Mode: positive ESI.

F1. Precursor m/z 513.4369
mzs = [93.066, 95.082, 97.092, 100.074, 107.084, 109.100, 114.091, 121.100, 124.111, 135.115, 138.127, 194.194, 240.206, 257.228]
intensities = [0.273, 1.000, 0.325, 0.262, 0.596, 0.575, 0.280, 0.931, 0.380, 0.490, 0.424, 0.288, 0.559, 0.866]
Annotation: Formula: undetermined. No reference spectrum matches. RT 12.7 min.

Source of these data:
Organism or sample type: Bacteria (unidentified marine isolate)
MS platform: micrOTOF-Q II
Preparation in this study: Cultures in A1 liquid medium extracted with ethyl acetate; reverse phase C18 LC-MS on micrOTOF-Q II, electrospray positive mode.
Extract: ethyl acetate
Insecticidal activity class: C
Method: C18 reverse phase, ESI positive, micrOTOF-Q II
Material: bacterial culture extract
Medium: A1 liquid medium
Dataset: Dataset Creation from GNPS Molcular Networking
